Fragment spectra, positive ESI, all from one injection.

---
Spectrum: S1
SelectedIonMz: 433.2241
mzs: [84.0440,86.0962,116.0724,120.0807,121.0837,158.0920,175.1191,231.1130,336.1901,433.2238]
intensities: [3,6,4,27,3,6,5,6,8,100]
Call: Low-mass fragments fit 120.0807 C8H10N+, 86.0962 C5H12N+. No confident formula. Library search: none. Eluted at 1.6 min.

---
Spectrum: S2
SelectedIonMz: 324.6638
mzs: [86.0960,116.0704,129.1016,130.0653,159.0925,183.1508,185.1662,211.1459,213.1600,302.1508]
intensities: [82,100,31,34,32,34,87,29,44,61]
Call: Low-mass fragments fit 116.0704 C5H10NO2+, 86.0960 C5H12N+. No confident formula. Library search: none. Eluted at 1.8 min.

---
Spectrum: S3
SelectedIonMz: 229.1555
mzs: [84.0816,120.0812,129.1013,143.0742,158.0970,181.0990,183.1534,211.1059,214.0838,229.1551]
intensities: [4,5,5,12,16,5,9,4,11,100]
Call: Best ion formula, uncertain: C11H21N2O3+. A better scan would help confirm this. Eluted at 1.7 min.

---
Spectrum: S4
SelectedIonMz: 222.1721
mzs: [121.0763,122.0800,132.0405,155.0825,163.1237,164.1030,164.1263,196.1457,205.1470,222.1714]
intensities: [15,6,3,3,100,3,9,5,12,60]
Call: Ion C11H20N5+, likely [M+H]+ of C11H19N5; structure open. A better scan would help confirm this. Estimated probability 0.89. Eluted at 1.5 min.
Annotated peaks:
- 121.0763: C7H9N2+
- 163.1237: C10H15N2+ (CH5N3 lost)
- 222.1714: C11H20N5+ (precursor)

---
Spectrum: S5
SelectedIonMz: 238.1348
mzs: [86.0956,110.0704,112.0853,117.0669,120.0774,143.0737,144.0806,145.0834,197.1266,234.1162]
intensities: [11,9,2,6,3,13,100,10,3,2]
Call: Tentative formulas, best first: C15H16N3+ (score 0.62, explains 56%). If right, neutral C15H15N3, [M+H]+. Assuming C15H16N3+: fragments: 144.0806 C10H10N+, 110.0704 C5H8N3+. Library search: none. Eluted at 1.7 min.

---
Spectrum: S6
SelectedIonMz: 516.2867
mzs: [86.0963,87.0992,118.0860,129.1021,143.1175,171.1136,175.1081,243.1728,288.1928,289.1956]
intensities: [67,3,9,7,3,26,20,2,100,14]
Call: Low-mass fragments fit 118.0860 C5H12NO2+, 86.0963 C5H12N+. No confident formula. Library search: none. Eluted at 2.0 min.

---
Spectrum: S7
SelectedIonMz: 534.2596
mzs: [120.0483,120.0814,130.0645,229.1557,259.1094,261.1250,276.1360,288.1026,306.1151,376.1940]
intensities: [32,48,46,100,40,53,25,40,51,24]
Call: Ion C22H40N5O8S+, likely [M+H]+ of C22H39N5O8S; structure open. Likely class: Polypeptides. A better scan would help confirm this. Estimated probability 0.92. Eluted at 1.7 min.
Annotated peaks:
- 120.0483: C4H10NOS+
- 120.0814: C8H10N+
- 130.0645: C9H8N+
- 306.1151: C12H20NO8+

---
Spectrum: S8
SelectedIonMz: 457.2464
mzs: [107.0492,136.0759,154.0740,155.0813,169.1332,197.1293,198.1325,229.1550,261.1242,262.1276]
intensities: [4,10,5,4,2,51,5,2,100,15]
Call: Tentatively Mabetailiamide, CC(C)C1NC(=O)C2CCCN2C(=O)C(Cc2ccc(O)cc2)NC(=O)C2CCCN2C1=O or a related isomer (C24H32N4O5, [M+H]+). Estimated probability 0.60. Eluted at 1.6 min.
Ranked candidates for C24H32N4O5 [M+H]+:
- Mabetailiamide, CC(C)C1NC(=O)C2CCCN2C(=O)C(Cc2ccc(O)cc2)NC(=O)C2CCCN2C1=O: 0.60
- other: 0.40
Annotated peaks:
- 136.0759: C8H10NO+
- 155.0813: C7H11N2O2+
- 197.1293: C10H17N2O2+

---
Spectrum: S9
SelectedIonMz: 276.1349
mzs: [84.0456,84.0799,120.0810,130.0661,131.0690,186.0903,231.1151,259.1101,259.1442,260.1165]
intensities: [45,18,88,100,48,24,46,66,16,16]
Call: Tentatively Cyclo(S-Phe-S-Gln), NC(=O)CCC1NC(=O)C(Cc2ccccc2)NC1=O or a related isomer (C14H17N3O3, [M+H]+). Likely class: Carboxylic acids and derivatives. Estimated probability 0.69. Eluted at 1.7 min.
Ranked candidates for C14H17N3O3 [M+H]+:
- Cyclo(S-Phe-S-Gln), NC(=O)CCC1NC(=O)C(Cc2ccccc2)NC1=O: 0.69
- other: 0.31
Annotated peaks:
- 84.0456: C4H6NO+
- 84.0799: C5H10N+
- 120.0810: C8H10N+
- 130.0661: C9H8N+
- 186.0903: C12H12NO+ (C2H6N2O2 lost)

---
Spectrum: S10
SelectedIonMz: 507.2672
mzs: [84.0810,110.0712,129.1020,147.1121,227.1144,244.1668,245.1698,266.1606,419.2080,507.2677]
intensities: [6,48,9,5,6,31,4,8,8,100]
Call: Low-mass fragments fit 84.0810 C5H10N+. Tentative formulas, best first: C21H39N4O10+ (score 0.27, explains 89%). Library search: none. Eluted at 2.0 min.

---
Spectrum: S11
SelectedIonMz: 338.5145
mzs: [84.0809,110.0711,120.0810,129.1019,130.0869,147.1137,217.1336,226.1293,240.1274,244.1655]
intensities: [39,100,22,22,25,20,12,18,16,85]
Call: Low-mass fragments fit 120.0810 C8H10N+, 84.0809 C5H10N+. No confident formula. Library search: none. Eluted at 1.8 min.

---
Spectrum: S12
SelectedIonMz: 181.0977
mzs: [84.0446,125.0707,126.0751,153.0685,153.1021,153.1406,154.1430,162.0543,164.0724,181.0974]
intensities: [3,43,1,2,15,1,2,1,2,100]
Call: Ion formula C9H13N2O2+; adduct and structure open. A better scan would help confirm this. Estimated probability 0.97. Eluted at 2.0 min.
Annotated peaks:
- 84.0446: C4H6NO+ (C5H7NO lost)
- 125.0707: C6H9N2O+ (C3H4O lost)
- 153.1021: C8H13N2O+ (CO lost)
- 181.0974: C9H13N2O2+ (precursor)

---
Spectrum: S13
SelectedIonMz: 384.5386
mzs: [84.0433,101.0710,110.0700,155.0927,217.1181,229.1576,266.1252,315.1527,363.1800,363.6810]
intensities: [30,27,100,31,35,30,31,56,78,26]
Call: Low-mass fragments fit 101.0710 C4H9N2O+. No confident formula. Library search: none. Eluted at 1.7 min.

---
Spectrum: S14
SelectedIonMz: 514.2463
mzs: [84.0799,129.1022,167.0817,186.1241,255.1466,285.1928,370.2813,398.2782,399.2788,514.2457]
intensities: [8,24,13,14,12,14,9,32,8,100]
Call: Best ion formula, uncertain: C21H36N7O6S+. Estimated probability 0.56. Eluted at 1.6 min.
Annotated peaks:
- 84.0799: C5H10N+
- 129.1022: C6H13N2O+
- 167.0817: C8H11N2O2+
- 186.1241: C8H16N3O2+
- 370.2813: C18H36N5O3+
- 398.2782: C19H36N5O4+
- 514.2457: C21H36N7O6S+ (precursor)

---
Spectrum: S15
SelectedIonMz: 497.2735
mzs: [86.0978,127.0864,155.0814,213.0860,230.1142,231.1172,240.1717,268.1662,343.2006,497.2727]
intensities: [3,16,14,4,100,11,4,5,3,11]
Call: Tentatively CCC(C)C(NC(=O)C1CCCN1C(=O)CN)C(=O)N1CCCC1C(=O)NC(CC(N)=O)C(=O)O or a related isomer (C22H36N6O7, [M+H]+). Likely class: Polypeptides. Estimated probability 0.52. Eluted at 1.7 min.
Ranked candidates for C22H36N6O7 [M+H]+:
- CCC(C)C(NC(=O)C1CCCN1C(=O)CN)C(=O)N1CCCC1C(=O)NC(CC(N)=O)C(=O)O: 0.30
- CC(C)CC(NC(=O)C1CCCN1C(=O)CN)C(=O)N1CCCC1C(=O)NC(CC(N)=O)C(=O)O (in silico): 0.10
- other: 0.60
Annotated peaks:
- 127.0864: C6H11N2O+
- 155.0814: C7H11N2O2+
- 230.1142: C9H16N3O4+
- 497.2727: C22H37N6O7+ (precursor)

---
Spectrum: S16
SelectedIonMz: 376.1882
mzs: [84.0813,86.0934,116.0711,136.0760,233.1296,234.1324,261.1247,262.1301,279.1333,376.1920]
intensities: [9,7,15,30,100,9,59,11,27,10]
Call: Likely Pro-Tyr-Pro, O=C(NC(Cc1ccc(O)cc1)C(=O)N1CCCC1C(=O)O)C1CCCN1 or a close isomer (C19H25N3O5, [M+H]+). Estimated probability 0.71. Eluted at 1.9 min.
Ranked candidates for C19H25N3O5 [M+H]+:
- Pro-Tyr-Pro, O=C(NC(Cc1ccc(O)cc1)C(=O)N1CCCC1C(=O)O)C1CCCN1: 0.71
- other: 0.29
Annotated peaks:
- 84.0813: C5H10N+
- 116.0711: C5H10NO2+
- 136.0760: C8H10NO+
- 261.1247: C14H17N2O3+
- 279.1333: C14H19N2O4+ (C5H7NO lost)

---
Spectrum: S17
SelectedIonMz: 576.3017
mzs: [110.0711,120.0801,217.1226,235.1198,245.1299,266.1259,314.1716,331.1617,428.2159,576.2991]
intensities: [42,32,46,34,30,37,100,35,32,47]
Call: No confident formula. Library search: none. Eluted at 1.6 min.

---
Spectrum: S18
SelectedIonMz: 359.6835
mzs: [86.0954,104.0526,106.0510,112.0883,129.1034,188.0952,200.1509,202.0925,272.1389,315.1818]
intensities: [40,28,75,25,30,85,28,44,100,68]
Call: Low-mass fragments fit 129.1034 C6H13N2O+, 86.0954 C5H12N+. No confident formula. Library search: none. Eluted at 2.0 min.

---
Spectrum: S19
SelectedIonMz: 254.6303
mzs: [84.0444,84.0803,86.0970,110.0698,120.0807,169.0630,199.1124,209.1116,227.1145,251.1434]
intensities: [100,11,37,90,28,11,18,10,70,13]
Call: No confident formula. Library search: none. Eluted at 1.9 min.

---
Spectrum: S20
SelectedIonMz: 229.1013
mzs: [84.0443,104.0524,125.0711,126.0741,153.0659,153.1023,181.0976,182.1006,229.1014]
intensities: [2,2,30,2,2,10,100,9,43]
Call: Tentatively cyclo(methionylpropyl), CSCCC1NC(=O)C2CCCN2C1=O or a related isomer (C10H16N2O2S, [M+H]+). Estimated probability 0.60. Eluted at 2.0 min.
Ranked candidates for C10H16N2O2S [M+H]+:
- cyclo(methionylpropyl), CSCCC1NC(=O)C2CCCN2C1=O: 0.60
- other: 0.40
Annotated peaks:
- 125.0711: C6H9N2O+
- 153.1023: C8H13N2O+ (C2H4OS lost)
- 181.0976: C9H13N2O2+ (CH4S lost)
- 229.1014: C10H17N2O2S+ (precursor)

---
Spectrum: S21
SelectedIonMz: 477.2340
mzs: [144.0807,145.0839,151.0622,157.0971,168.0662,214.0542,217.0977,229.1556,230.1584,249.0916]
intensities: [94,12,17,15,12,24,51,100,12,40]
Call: Ion C20H37N4O7S+, likely [M+H]+ of C20H36N4O7S; structure open. Likely class: Polypeptides. A better scan would help confirm this. Estimated probability 0.86. Eluted at 1.4 min.
Ranked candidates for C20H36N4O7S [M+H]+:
- CCC(C)C(NC(=O)C1CCCN1C(=O)C(CCS(C)=O)NC(=O)C(N)C(C)O)C(=O)O (in silico): 0.07
- CC(C)CC(NC(=O)C1CCCN1C(=O)C(CCS(C)=O)NC(=O)C(N)C(C)O)C(=O)O (in silico): 0.03
- other: 0.90
Annotated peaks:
- 144.0807: C10H10N+
- 157.0971: C7H13N2O2+
- 168.0662: C8H10NO3+
- 229.1556: C11H21N2O3+

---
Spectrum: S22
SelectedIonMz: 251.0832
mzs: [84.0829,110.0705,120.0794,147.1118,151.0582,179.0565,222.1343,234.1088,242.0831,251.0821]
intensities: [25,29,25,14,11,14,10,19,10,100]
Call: Ion formula C10H16N2NaO2S+; adduct and structure open. Another ion of the same compound would help confirm this. Eluted at 2.0 min.

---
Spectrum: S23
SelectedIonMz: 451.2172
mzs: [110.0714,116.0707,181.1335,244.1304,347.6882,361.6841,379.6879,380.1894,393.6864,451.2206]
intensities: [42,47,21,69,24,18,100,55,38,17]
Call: Low-mass fragments fit 116.0707 C5H10NO2+. No confident formula. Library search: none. Eluted at 1.9 min.

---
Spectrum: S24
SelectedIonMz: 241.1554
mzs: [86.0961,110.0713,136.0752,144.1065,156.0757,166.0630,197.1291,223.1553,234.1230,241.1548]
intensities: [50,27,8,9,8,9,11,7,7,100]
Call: Best ion formula, uncertain: C12H21N2O3+. A better scan would help confirm this. Estimated probability 0.80. Eluted at 1.5 min.
Annotated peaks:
- 86.0961: C5H12N+
- 136.0752: C8H10NO+
- 197.1291: C10H17N2O2+ (C2H4O lost)
- 241.1548: C12H21N2O3+ (precursor)

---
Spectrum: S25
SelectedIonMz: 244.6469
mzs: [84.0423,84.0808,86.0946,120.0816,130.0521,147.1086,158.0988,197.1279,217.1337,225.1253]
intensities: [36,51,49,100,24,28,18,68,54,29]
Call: No confident formula. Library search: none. Eluted at 2.0 min.

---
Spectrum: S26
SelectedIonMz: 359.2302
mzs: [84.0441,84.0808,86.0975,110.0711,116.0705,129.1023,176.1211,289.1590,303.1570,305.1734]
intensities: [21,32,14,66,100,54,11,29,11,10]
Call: Low-mass fragments fit 116.0705 C5H10NO2+, 86.0975 C5H12N+, 84.0808 C5H10N+. No confident formula. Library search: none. Eluted at 1.5 min.

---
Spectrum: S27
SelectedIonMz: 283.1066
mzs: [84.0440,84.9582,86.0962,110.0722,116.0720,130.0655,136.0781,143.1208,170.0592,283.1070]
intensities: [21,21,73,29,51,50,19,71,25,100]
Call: Ion formula C14H16N2NaO3+; adduct and structure open. Another ion of the same compound would help confirm this. Eluted at 1.6 min.

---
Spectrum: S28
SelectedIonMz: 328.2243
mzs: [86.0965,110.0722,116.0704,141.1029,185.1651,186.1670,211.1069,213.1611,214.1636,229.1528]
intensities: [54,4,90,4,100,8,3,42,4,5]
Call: Tentatively Leu-Val-Pro, CC(C)CC(N)C(=O)NC(C(=O)N1CCCC1C(=O)O)C(C)C or a related isomer (C16H29N3O4, [M+H]+). Likely class: Carboxylic acids and derivatives. Estimated probability 0.52. Eluted at 1.6 min.
Ranked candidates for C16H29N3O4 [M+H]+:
- Ile-Val-Pro, CCC(C)C(N)C(=O)NC(C(=O)N1CCCC1C(=O)O)C(C)C: 0.10
- Val-Ile-Pro, CCC(C)C(NC(=O)C(N)C(C)C)C(=O)N1CCCC1C(=O)O: 0.08
- Leu-Val-Pro, CC(C)CC(N)C(=O)NC(C(=O)N1CCCC1C(=O)O)C(C)C: 0.06
- Val-Leu-Pro, CC(C)CC(NC(=O)C(N)C(C)C)C(=O)N1CCCC1C(=O)O: 0.04
- other: 0.72
Annotated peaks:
- 86.0965: C5H12N+
- 116.0704: C5H10NO2+
- 185.1651: C10H21N2O+
- 213.1611: C11H21N2O2+
- 229.1528: C11H21N2O3+ (C5H9NO lost)

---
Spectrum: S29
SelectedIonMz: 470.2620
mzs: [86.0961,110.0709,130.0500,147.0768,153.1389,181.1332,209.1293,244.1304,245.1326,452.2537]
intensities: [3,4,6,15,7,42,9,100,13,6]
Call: Best ion formula, uncertain: C21H36N5O7+. Another ion of the same compound would help confirm this. Estimated probability 0.57. Eluted at 1.9 min.
Annotated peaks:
- 130.0500: C5H8NO3+
- 147.0768: C5H11N2O3+
- 153.1389: C9H17N2+
- 181.1332: C10H17N2O+
- 209.1293: C11H17N2O2+
- 452.2537: C21H34N5O6+ (H2O lost)

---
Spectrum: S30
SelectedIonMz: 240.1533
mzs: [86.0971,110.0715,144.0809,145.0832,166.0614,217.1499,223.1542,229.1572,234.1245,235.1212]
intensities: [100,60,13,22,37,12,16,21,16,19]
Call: Low-mass fragments fit 86.0971 C5H12N+. No confident formula. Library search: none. Eluted at 1.7 min.

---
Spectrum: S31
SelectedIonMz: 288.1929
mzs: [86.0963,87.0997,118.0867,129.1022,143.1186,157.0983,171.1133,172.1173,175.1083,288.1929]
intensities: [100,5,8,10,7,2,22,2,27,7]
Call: Tentatively Ile-Gly-Val, CCC(C)C(N)C(=O)NCC(=O)NC(C(=O)O)C(C)C or a related isomer (C13H25N3O4, [M+H]+). Likely class: Polypeptides. Estimated probability 0.56. Eluted at 1.9 min.
Ranked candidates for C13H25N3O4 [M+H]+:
- Ile-Gly-Val, CCC(C)C(N)C(=O)NCC(=O)NC(C(=O)O)C(C)C: 0.56
- Leu-Gly-Val, CC(C)CC(N)C(=O)NCC(=O)NC(C(=O)O)C(C)C: 0.06
- other: 0.38
Annotated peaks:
- 86.0963: C5H12N+
- 118.0867: C5H12NO2+
- 129.1022: C6H13N2O+
- 143.1186: C7H15N2O+
- 171.1133: C8H15N2O2+
- 175.1083: C7H15N2O3+
- 288.1929: C13H26N3O4+ (precursor)

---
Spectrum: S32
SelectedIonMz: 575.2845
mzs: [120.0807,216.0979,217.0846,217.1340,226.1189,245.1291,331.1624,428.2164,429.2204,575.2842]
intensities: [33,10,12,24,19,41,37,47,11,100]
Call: Likely NC(=O)CCC(NC(=O)C1CCCN1C(=O)C1CCCN1C(=O)C(N)Cc1ccccc1)C(=O)NC(CO)C(=O)O or a close isomer (C27H38N6O8, [M+H]+). Likely class: Polypeptides. Estimated probability 0.75. Eluted at 1.5 min.
Ranked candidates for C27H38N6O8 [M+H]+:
- NC(=O)CCC(NC(=O)C1CCCN1C(=O)C1CCCN1C(=O)C(N)Cc1ccccc1)C(=O)NC(CO)C(=O)O: 0.75
- other: 0.25
Annotated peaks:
- 120.0807: C8H10N+
- 216.0979: C8H14N3O4+
- 217.1340: C13H17N2O+
- 226.1189: C10H16N3O3+
- 245.1291: C14H17N2O2+
- 575.2842: C27H39N6O8+ (precursor)

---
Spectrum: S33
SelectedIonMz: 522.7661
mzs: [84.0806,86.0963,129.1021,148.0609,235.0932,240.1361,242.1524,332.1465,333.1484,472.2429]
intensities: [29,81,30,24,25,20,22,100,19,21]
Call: Low-mass fragments fit 86.0963 C5H12N+, 84.0806 C5H10N+. No confident formula. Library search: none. Eluted at 1.8 min.

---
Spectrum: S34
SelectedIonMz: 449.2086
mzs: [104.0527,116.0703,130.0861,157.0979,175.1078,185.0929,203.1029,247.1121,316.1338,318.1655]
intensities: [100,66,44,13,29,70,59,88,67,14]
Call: Tentatively CSCCC(NC(=O)C(NC(=O)C(N)C(C)O)C(C)O)C(=O)N1CCCC1C(=O)O or a related isomer (C18H32N4O7S, [M+H]+). Likely class: Carboxylic acids and derivatives. Estimated probability 0.53. Eluted at 1.4 min.
Ranked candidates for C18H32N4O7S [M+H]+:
- CSCCC(NC(=O)C(NC(=O)C(N)C(C)O)C(C)O)C(=O)N1CCCC1C(=O)O: 0.53
- other: 0.47
Annotated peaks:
- 104.0527: C4H10NS+
- 116.0703: C5H10NO2+
- 130.0861: C6H12NO2+
- 157.0979: C7H13N2O2+
- 175.1078: C7H15N2O3+
- 185.0929: C8H13N2O3+
- 203.1029: C8H15N2O4+
- 316.1338: C13H22N3O4S+

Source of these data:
Source given for the study: Escherichia coli
MS platform: maXis 4G
Study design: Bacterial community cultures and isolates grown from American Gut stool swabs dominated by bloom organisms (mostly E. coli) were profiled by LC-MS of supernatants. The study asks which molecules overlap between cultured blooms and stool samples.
Material: culture supernatant
Medium: tryptic soy broth
Extract: solid-phase extraction, methanol eluate
Data set: AMG Bloom Attack
Accession: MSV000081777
